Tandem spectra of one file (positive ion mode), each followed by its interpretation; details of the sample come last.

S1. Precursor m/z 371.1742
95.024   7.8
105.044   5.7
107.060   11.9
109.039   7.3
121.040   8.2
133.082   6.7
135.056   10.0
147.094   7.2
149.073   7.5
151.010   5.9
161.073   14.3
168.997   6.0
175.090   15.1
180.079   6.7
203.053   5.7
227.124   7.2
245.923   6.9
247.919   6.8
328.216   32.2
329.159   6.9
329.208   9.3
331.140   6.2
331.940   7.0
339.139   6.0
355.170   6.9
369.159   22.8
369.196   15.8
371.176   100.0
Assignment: Low-mass fragments fit 107.060 C6H7N2+, 95.024 C4H3N2O+. Elutes at 74 s.

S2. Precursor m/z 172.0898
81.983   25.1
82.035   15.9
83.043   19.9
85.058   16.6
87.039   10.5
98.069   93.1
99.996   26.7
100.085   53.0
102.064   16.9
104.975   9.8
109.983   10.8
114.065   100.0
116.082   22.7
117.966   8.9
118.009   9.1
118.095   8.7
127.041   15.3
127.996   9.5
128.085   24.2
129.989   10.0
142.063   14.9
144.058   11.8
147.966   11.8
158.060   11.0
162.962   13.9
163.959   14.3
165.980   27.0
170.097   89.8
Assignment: Mass differences fit C2H4 to 144.058. Elutes at 13 s.

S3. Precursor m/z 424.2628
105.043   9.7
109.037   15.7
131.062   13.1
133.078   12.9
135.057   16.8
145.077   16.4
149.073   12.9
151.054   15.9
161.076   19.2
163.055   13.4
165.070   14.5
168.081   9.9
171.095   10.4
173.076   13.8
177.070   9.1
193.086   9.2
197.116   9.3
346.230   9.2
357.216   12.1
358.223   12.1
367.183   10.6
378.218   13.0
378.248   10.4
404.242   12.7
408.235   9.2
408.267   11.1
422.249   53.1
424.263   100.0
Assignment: Low-mass fragments fit 168.081 C12H10N+, 165.070 C13H9+. Elutes at 23 s.

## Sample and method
Source: Sarcophyton glaucum
Instrument: maXis
Study design: Extracts of soft corals collected around an island in Indonesia were profiled by LC-MS/MS for molecular networking of diterpenoids such as cembranes. Samples are individual coral colonies plus reference samples, with no experimental intervention.
This injection: material: soft coral, dried; setting: marine, 5-30 m depth; method: C18 reverse phase, ESI positive, maXis; extract: dichloromethane-methanol (1:1)
Dataset: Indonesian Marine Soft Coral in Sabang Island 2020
Keywords: Diterpenoid, Cembrane, Sabang Island
